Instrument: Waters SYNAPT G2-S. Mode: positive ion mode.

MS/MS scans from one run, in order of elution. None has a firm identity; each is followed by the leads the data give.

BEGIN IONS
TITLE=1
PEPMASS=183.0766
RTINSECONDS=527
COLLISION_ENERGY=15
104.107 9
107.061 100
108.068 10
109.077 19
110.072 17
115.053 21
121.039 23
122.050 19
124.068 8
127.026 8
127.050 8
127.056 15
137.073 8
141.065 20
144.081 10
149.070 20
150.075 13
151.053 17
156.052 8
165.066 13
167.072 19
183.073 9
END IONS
Ion formula probably C8H11N2O3+. Another ion of the same compound would help confirm this.

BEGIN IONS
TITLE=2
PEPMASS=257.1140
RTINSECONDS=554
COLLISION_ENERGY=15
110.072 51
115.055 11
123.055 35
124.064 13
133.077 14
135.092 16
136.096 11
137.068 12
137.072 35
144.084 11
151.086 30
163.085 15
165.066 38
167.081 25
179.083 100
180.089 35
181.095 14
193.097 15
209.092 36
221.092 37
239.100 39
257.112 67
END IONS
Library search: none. Formula: undetermined. Fragments with one fitting formula: 137.072 C7H9N2O+, 135.092 C8H11N2+, 133.077 C8H9N2+, 115.055 C9H7+.

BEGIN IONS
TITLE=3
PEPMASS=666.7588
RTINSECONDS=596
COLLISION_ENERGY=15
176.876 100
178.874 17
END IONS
Reads as inorganic or metal-containing ion. Estimated probability 0.80.

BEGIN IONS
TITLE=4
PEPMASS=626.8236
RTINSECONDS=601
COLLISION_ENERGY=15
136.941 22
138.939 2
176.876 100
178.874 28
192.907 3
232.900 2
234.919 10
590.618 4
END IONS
Reads as inorganic or metal-containing ion. Estimated probability 0.80.

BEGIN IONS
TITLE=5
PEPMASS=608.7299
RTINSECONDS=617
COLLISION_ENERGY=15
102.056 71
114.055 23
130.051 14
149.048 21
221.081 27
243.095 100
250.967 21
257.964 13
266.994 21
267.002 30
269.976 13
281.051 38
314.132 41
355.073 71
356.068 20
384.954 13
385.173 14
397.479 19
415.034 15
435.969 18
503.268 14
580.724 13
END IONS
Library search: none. Formula: undetermined. Fragments with one fitting formula: 114.055 C5H8NO2+, 102.056 C4H8NO2+. The spectrum may be mixed.

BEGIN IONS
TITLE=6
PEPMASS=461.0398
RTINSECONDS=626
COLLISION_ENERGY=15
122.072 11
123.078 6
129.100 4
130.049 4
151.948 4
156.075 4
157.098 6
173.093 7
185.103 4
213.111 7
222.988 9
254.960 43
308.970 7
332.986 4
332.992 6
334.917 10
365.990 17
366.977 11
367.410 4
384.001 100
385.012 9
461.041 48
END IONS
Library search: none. Tentative formulas, best first: C10H19N6O9P2S+ (90% of fragment height). The first would be C10H18N6O9P2S as [M+H]+. Assuming C10H19N6O9P2S+: main product ions: 365.990 C9H10N3O9P2+, 213.111 C7H13N6O2+, 173.093 C7H13N2O3+, 157.098 C7H13N2O2+, 122.072 C6H8N3+.

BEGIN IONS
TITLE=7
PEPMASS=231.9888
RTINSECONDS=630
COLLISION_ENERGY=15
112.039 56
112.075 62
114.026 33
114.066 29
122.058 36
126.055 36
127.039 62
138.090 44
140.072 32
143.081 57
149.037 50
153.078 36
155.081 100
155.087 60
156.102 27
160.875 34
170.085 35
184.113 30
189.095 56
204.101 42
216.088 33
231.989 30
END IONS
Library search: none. Formula: undetermined.

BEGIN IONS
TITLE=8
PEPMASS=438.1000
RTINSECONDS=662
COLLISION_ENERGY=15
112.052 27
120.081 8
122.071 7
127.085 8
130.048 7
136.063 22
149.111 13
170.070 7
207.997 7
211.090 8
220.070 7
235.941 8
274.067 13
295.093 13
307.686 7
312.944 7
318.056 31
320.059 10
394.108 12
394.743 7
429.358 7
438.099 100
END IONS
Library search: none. Formula: undetermined. Fragments with one fitting formula: 122.071 C6H8N3+, 120.081 C8H10N+.

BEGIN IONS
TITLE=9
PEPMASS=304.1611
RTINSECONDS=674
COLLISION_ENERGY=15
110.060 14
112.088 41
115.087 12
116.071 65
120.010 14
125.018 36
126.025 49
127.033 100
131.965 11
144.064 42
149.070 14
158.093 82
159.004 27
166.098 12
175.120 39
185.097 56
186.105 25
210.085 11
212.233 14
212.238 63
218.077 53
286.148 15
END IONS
Ion formula probably C11H22N5O5+.

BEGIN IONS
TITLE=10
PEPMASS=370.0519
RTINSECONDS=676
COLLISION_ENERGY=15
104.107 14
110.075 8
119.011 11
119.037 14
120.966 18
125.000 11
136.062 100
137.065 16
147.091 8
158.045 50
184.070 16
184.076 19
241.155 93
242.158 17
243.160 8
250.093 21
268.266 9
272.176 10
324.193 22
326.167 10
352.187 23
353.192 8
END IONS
Tentatively adenosine 5'-monophosphate, Nc1ncnc2c1ncn2C1OC(COP(=O)(O)O)C(O)C1O or a related isomer (C10H14N5O7P, [M+Na]+).

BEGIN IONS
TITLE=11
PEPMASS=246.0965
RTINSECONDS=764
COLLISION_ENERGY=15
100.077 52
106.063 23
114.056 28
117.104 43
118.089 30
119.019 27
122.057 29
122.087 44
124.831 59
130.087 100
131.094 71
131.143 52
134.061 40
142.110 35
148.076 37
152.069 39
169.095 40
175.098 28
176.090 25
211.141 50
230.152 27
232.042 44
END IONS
Ion formula probably C10H16NO6+. The spectrum may be mixed.

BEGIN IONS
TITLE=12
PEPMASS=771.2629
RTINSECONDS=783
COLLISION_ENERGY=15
138.056 2 C7H8NO2+
146.983 4
169.100 2
185.095 2 C11H14NaO+
231.043 3
238.067 3
429.141 2 C19H25O11+
447.163 4 C18H27N2O11+
540.277 2
550.173 16
551.182 5
552.184 2
650.363 2
655.376 2
670.208 2
718.124 2
745.437 2
753.255 2 C28H46N2NaO20+ loss of H2O
757.198 3
761.345 3
766.880 2
771.263 100 C28H48N2NaO21+ (precursor)
END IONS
Likely formula C28H48N2O21 ([M+Na]+, ion C28H48N2NaO21+). Likely class: Organooxygen compounds. Estimated probability 0.76. The spectrum may be mixed.
Possible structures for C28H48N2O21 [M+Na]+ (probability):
  Glycan Man2a, CC(=O)NC1C(O)OC(CO)C(OC2OC(CO)C(OC3OC(COC4OC(CO)C(O)C(O)C4O)C(O)C(O)C3O)C(O)C2NC(C)=O)C1O: 14%
  alpha-Manp-(1->3)-Manp-(1->4)-GlcpNAc-(1->4)-GlcpNAc, CC(=O)NC1C(O)OC(CO)C(OC2OC(CO)C(OC3OC(CO)C(O)C(OC4OC(CO)C(O)C(O)C4O)C3O)C(O)C2NC(C)=O)C1O: 7%
  beta-Galp-(1->3)-GlcpNAc-(1->6)-Galp-(1->4)-GlcpNAc, CC(=O)NC1C(O)OC(CO)C(OC2OC(COC3OC(CO)C(O)C(OC4OC(CO)C(O)C(O)C4O)C3NC(C)=O)C(O)C(O)C2O)C1O: 6%
  alpha-Galp-(1->4)-Galp-(1->3)-[beta-GlcpNAc-(1->6)]-GalpNAc, CC(=O)NC1C(OCC2OC(O)C(NC(C)=O)C(OC3OC(CO)C(OC4OC(CO)C(O)C(O)C4O)C(O)C3O)C2O)OC(CO)C(O)C1O: 4%
  CC(=O)NC1C(O)OC(CO)C(OC2OC(COC3OC(CO)C(O)C(O)C3OC3OC(CO)C(O)C(O)C3NC(C)=O)C(O)C(O)C2O)C1O: 4%
  something else: 65%

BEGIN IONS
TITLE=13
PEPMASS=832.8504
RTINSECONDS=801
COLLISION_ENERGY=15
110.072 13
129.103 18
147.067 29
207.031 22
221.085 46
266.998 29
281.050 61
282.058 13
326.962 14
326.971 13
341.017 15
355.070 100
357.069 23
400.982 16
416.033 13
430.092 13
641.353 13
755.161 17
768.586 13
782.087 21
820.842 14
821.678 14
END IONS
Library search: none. Formula: undetermined. Fragments with one fitting formula: 147.067 C7H7N4+, 129.103 C6H13N2O+. The spectrum may be mixed.

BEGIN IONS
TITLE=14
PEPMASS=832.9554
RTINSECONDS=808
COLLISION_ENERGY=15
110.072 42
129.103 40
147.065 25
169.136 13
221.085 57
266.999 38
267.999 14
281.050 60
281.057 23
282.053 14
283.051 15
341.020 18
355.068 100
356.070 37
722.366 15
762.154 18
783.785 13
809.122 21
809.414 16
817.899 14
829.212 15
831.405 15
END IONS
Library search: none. Formula: undetermined. Fragments with one fitting formula: 129.103 C6H13N2O+. The spectrum may be mixed.

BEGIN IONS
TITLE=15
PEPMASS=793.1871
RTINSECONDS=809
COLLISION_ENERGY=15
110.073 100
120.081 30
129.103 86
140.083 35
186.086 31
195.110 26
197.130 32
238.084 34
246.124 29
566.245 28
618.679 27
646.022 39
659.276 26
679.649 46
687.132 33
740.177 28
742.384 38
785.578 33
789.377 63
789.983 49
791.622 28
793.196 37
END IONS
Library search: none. Formula: undetermined. Fragments with one fitting formula: 129.103 C6H13N2O+, 120.081 C8H10N+. The spectrum may be mixed.
